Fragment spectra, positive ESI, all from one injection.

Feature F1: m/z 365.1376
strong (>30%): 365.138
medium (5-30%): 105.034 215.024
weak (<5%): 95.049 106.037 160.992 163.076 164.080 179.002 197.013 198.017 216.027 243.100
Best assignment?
Tentatively Di(propylene glycol) dibenzoate, CC(COCC(C)OC(=O)c1ccccc1)OC(=O)c1ccccc1 (C20H22O5, [M+Na]+). Class: Benzene and substituted derivatives. It comes off at 6.7 min.
Structure candidates for C20H22O5 [M+Na]+, most likely first: Di(propylene glycol) dibenzoate, CC(COCC(C)OC(=O)c1ccccc1)OC(=O)c1ccccc1, p=0.55; 2-(2-benzoyloxypropoxy)propyl benzoate, CC(COC(=O)c1ccccc1)OCC(C)OC(=O)c1ccccc1, p=0.16; 2-(1-benzoyloxypropan-2-yloxy)propyl benzoate, CC(COC(=O)c1ccccc1)OC(C)COC(=O)c1ccccc1, p=0.07; none of these, p=0.22
Fragment ions: 105.034 = C7H5O+; 163.076 = C10H11O2+; 365.138 = C20H22NaO5+ precursor

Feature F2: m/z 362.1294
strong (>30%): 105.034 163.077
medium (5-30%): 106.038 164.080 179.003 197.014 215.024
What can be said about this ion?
Unassigned. It comes off at 6.8 min.

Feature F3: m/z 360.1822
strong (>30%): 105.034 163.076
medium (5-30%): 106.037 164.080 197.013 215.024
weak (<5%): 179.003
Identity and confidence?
Tentatively Di(propylene glycol) dibenzoate, CC(COCC(C)OC(=O)c1ccccc1)OC(=O)c1ccccc1 (C20H22O5, [M+NH4]+). Class: Benzene and substituted derivatives. It comes off at 6.8 min.
Structure candidates for C20H22O5 [M+NH4]+, most likely first: Di(propylene glycol) dibenzoate, CC(COCC(C)OC(=O)c1ccccc1)OC(=O)c1ccccc1, p=0.62; 2-(2-benzoyloxypropoxy)propyl benzoate, CC(COC(=O)c1ccccc1)OCC(C)OC(=O)c1ccccc1, p=0.14; 2-(1-benzoyloxypropan-2-yloxy)propyl benzoate, CC(COC(=O)c1ccccc1)OC(C)COC(=O)c1ccccc1, p=0.06; 3-(3-benzoyloxypropoxy)propyl benzoate, O=C(OCCCOCCCOC(=O)c1ccccc1)c1ccccc1, p=0.04; none of these, p=0.14
Fragment ions: 105.034 = C7H5O+; 163.076 = C10H11O2+ (loss of C10H15NO3)

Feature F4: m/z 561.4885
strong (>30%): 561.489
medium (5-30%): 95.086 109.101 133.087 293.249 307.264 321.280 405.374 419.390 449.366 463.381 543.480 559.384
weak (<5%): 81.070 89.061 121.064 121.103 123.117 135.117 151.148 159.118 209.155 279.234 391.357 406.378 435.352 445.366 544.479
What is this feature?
Best ion formula, uncertain: C36H65O4+. Class: Fatty Acyls. It comes off at 6.8 min.
Fragment ions: 81.070 = C6H9+; 95.086 = C7H11+; 109.101 = C8H13+; 121.064 = C8H9O+; 121.103 = C9H13+; 123.117 = C9H15+; 135.117 = C10H15+; 151.148 = C11H19+; 159.118 = C12H15+; 209.155 = C13H21O2+; 279.234 = C18H31O2+; 293.249 = C19H33O2+; 307.264 = C20H35O2+; 321.280 = C21H37O2+; 391.357 = C26H47O2+ (loss of C10H18O2); 405.374 = C27H49O2+ (loss of C9H16O2); 419.390 = C28H51O2+ (loss of C8H14O2); 435.352 = C27H47O4+ (loss of C9H18); 445.366 = C29H49O3+ (loss of C7H16O); 449.366 = C28H49O4+ (loss of C8H16); 463.381 = C29H51O4+ (loss of C7H14); 543.480 = C36H63O3+ (loss of H2O); 561.489 = C36H65O4+ precursor

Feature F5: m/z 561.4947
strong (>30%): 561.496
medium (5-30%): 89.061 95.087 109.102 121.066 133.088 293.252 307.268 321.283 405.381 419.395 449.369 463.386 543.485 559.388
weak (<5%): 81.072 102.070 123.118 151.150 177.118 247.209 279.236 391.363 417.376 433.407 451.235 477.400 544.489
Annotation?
Precursor loses H2O to 543.485. By mass alone: 123.118 C9H15+, 109.102 C8H13+, 95.087 C7H11+, 89.061 C4H9O2+. Often a marker: 89.061 (polyethylene glycol unit); isomers are possible. It comes off at 6.9 min.

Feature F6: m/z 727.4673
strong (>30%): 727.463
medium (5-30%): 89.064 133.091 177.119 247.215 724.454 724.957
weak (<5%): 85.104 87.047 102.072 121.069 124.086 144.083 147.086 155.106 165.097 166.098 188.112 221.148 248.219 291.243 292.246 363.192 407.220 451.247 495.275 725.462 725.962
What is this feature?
Best ion formula, uncertain: C37H68NaO12+. Another ion of the same compound would help confirm this. It comes off at 7.0 min.

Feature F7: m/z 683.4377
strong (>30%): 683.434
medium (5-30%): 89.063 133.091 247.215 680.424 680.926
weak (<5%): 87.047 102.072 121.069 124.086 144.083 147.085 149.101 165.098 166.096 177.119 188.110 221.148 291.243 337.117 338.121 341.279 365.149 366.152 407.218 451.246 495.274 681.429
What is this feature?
Best ion formula, uncertain: C35H64NaO11+. This scan alone may not settle the call. It comes off at 7.0 min.

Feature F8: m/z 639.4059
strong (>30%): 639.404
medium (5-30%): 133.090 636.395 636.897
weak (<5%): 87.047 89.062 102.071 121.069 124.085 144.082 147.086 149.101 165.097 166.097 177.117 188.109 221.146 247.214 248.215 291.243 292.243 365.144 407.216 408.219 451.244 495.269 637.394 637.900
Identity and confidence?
Best ion formula, uncertain: C33H60NaO10+. This scan alone may not settle the call. It comes off at 7.0 min.

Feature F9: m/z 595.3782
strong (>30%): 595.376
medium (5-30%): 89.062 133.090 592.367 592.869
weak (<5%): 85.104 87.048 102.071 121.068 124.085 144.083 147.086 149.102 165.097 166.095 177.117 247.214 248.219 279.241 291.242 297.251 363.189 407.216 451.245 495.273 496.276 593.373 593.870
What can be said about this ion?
Best ion formula, uncertain: C31H56NaO9+. This scan alone may not settle the call. It comes off at 7.0 min.

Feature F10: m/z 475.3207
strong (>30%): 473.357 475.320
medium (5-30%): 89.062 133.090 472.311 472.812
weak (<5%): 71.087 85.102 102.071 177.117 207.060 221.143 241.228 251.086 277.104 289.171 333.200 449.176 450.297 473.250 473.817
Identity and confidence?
Best ion formula, uncertain: C27H43N2O5+. The call may need more than this one scan. It comes off at 7.2 min.

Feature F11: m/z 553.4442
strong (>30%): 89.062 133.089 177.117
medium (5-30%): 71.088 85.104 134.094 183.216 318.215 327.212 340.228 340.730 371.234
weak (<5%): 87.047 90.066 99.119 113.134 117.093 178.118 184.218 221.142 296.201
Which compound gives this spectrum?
Best ion formula, uncertain: C28H61N2O8+. Another ion of the same compound would help confirm this. It comes off at 7.5 min.
Fragment ions: 113.134 = C8H17+; 117.093 = C6H13O2+; 327.212 = C13H31N2O7+

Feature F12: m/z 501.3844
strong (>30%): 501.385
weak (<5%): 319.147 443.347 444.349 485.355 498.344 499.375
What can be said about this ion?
Formula candidates: C34H49N2O+ (77% of fragment height). It comes off at 7.6 min.

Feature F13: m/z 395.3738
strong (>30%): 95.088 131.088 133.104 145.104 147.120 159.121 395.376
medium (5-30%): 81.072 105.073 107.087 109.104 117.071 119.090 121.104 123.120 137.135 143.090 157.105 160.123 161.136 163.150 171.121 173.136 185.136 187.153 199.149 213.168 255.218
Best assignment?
By mass alone: 163.150 C12H19+, 107.087 C8H11+, 95.088 C7H11+. It comes off at 7.8 min.

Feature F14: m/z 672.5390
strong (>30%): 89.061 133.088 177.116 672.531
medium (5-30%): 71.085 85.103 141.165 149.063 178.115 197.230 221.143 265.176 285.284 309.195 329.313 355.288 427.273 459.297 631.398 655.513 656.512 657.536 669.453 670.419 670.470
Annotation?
Precursor loses NH3 to 655.513. By mass alone: 141.165 C10H21+, 89.061 C4H9O2+, 85.103 C6H13+, 71.085 C5H11+. Often a marker: 89.061 (polyethylene glycol unit); isomers are possible. It comes off at 7.8 min.

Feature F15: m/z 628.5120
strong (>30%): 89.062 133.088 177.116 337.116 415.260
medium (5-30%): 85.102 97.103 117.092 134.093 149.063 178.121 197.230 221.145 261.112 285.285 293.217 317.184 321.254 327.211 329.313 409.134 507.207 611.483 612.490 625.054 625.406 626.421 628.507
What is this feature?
Precursor loses NH3 to 611.483. By mass alone: 97.103 C7H13+, 89.062 C4H9O2+, 85.102 C6H13+. Often a marker: 89.062 (polyethylene glycol unit); isomers are possible. It comes off at 7.8 min.

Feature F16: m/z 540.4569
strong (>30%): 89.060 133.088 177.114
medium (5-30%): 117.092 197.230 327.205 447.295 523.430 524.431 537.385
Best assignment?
Best ion formula, uncertain: C32H62NO5+. This scan alone may not settle the call. It comes off at 7.9 min.
Fragment ions: 117.092 = C6H13O2+; 524.431 = C31H58NO5+ (loss of CH4)

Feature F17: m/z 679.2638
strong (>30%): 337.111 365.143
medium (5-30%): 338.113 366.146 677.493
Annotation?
Formula candidates: C33H43O15+ (79% of fragment height). It comes off at 8.0 min.

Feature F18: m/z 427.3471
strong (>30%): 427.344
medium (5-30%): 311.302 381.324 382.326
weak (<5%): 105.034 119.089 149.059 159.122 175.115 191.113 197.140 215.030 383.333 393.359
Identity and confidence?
Precursor loses H2S to 393.359, CH3NO to 382.326. It comes off at 8.0 min.

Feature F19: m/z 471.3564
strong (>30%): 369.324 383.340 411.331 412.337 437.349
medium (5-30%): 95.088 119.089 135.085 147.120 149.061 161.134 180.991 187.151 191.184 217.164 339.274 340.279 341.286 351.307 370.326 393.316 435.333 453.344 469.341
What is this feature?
Best ion formula, uncertain: C29H47N2O3+. This scan alone may not settle the call. It comes off at 8.0 min.
Fragment ions: 149.061 = C9H9O2+; 161.134 = C12H17+; 341.286 = C24H37O+ (loss of C5H10N2O2); 351.307 = C26H39+ (loss of C3H8N2O3); 411.331 = C28H43O2+ (loss of CH4N2O); 435.333 = C29H43N2O+ (loss of 2 H2O); 453.344 = C29H45N2O2+ (loss of H2O)

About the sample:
Organism or sample type: Homo sapiens
Instrument: maXis
Preparation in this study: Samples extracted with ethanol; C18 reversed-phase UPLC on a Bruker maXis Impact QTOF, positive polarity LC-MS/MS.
Clinical group: healthy late preterm infant
Material: oral cavity swab
Method: C18 RP-UPLC maXis Impact positive mode
MassIVE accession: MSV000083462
